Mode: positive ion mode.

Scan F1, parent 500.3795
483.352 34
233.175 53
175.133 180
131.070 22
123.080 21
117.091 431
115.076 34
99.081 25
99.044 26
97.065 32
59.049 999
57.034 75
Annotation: [M+NH4]+ of C24H50O9, probably PPG (8), CC(O)COC(C)COC(C)COC(C)COC(C)COC(C)COC(C)COC(C)CO. Class: Organooxygen compounds. Elutes at 7.1 min.
Peak formulas, by exact mass: m/z 57.034 C3H5O+; m/z 59.049 C3H7O+; m/z 117.091 C6H13O2+; m/z 175.133 C9H19O3+; m/z 233.175 C12H25O4+
Ranked candidates for C24H50O9 [M+NH4]+: PPG (8), CC(O)COC(C)COC(C)COC(C)COC(C)COC(C)COC(C)COC(C)CO 0.72; CC(O)COC(C)COC(C)COC(C)COCC(C)OCC(C)OCC(C)OCC(C)O 0.06; something else 0.22

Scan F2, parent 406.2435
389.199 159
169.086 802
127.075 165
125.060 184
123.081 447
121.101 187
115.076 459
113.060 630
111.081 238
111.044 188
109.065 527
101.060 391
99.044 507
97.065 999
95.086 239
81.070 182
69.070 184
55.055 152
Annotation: C19H36NO8+; most likely C19H32O8 as [M+NH4]+. No structure assigned. Elutes at 7.4 min.
Peak formulas, by exact mass: m/z 55.055 C4H7+; m/z 69.070 C5H9+; m/z 81.070 C6H9+; m/z 95.086 C7H11+; m/z 97.065 C6H9O+; m/z 99.044 C5H7O2+; m/z 101.060 C5H9O2+; m/z 109.065 C7H9O+; m/z 111.044 C6H7O2+; m/z 111.081 C7H11O+; m/z 113.060 C6H9O2+; m/z 115.076 C6H11O2+; m/z 125.060 C7H9O2+; m/z 127.075 C7H11O2+; m/z 169.086 C9H13O3+

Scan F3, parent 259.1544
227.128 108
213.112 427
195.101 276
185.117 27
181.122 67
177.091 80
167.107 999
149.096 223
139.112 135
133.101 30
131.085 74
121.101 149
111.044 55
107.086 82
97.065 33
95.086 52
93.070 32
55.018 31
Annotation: Tentatively dimethyl 4-oxoundecanedioate, COC(=O)CCCCCCC(=O)CCC(=O)OC or a related isomer (C13H22O5, [M+H]+). Elutes at 7.2 min.
Peak formulas, by exact mass: m/z 95.086 C7H11+ (loss of C6H12O5); m/z 107.086 C8H11+ (loss of C5H12O5); m/z 111.044 C6H7O2+ (loss of C7H16O3); m/z 131.085 C10H11+ (loss of C3H12O5); m/z 139.112 C9H15O+ (loss of C4H8O4); m/z 149.096 C10H13O+ (loss of C3H10O4); m/z 167.107 C10H15O2+ (loss of C3H8O3); m/z 177.091 C11H13O2+ (loss of C2H10O3); m/z 181.122 C11H17O2+ (loss of C2H6O3); m/z 195.101 C11H15O3+ (loss of C2H8O2); m/z 213.112 C11H17O4+ (loss of C2H6O); m/z 227.128 C12H19O4+ (loss of CH4O)
Ranked candidates for C13H22O5 [M+H]+: dimethyl 4-oxoundecanedioate, COC(=O)CCCCCCC(=O)CCC(=O)OC 0.14; something else 0.86

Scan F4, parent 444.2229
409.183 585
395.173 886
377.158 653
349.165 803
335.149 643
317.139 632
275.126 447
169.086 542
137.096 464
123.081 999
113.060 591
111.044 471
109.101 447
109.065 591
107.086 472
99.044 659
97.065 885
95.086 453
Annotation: Ion formula probably C21H34NO9+. Elutes at 7.2 min.
Peak formulas, by exact mass: m/z 95.086 C7H11+; m/z 97.065 C6H9O+; m/z 99.044 C5H7O2+; m/z 107.086 C8H11+; m/z 109.065 C7H9O+; m/z 109.101 C8H13+; m/z 111.044 C6H7O2+; m/z 113.060 C6H9O2+; m/z 169.086 C9H13O3+; m/z 317.139 C18H21O5+ (loss of C3H13NO4); m/z 335.149 C18H23O6+ (loss of C3H11NO3); m/z 349.165 C19H25O6+ (loss of C2H9NO3)

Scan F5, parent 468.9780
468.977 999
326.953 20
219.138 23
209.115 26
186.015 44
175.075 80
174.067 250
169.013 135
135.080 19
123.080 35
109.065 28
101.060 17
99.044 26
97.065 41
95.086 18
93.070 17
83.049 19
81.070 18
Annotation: By mass alone: 135.080 C9H11O+, 109.065 C7H9O+, 101.060 C5H9O2+, 99.044 C5H7O2+, 97.065 C6H9O+, 95.086 C7H11+, 93.070 C7H9+, 83.049 C5H7O+, 81.070 C6H9+. Formula: undetermined. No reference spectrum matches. Elutes at 7.1 min.

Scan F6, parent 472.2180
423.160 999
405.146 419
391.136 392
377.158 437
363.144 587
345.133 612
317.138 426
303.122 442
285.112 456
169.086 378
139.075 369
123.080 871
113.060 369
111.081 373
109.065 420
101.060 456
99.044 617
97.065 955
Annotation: C22H34NO10+; most likely C22H30O10 as [M+NH4]+. No structure assigned. This scan alone may not settle the call. Elutes at 7.3 min.
Peak formulas, by exact mass: m/z 97.065 C6H9O+; m/z 99.044 C5H7O2+; m/z 101.060 C5H9O2+; m/z 109.065 C7H9O+; m/z 111.081 C7H11O+; m/z 113.060 C6H9O2+; m/z 139.075 C8H11O2+; m/z 169.086 C9H13O3+; m/z 345.133 C19H21O6+ (loss of C3H13NO4); m/z 363.144 C19H23O7+ (loss of C3H11NO3)

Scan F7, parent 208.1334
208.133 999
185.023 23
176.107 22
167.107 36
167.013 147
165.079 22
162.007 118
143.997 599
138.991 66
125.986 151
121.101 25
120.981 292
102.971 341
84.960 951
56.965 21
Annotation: Ion formula probably C12H18NO2+. Another ion of the same compound would help confirm this. Some main peaks are unassigned, so the spectrum may be mixed. Elutes at 7.2 min.

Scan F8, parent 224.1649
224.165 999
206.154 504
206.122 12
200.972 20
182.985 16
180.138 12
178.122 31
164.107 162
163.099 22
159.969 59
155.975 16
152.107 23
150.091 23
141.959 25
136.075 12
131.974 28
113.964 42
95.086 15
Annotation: C13H22NO2+; most likely C13H21NO2 as [M+H]+. No structure assigned. Elutes at 7.1 min.
Peak formulas, by exact mass: m/z 150.091 C9H12NO+ (loss of C4H10O); m/z 152.107 C9H14NO+ (loss of C4H8O); m/z 164.107 C10H14NO+ (loss of C3H8O); m/z 178.122 C11H16NO+ (loss of C2H6O); m/z 206.154 C13H20NO+ (loss of H2O); m/z 224.165 C13H22NO2+ (precursor)

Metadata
Listed for the study as a whole: environmental samples, Synechococcus
MS platform: Q Exactive
Study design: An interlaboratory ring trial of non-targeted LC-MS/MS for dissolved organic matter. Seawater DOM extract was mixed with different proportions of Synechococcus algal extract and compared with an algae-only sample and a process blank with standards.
Sample: material: marine DOM extract with 15 ug/mL algae extract added; method: positive mode, Q Exactive, MS2 DDA
Dataset: DOM LCMS Interlab Ring Trial - Lab 2
Repository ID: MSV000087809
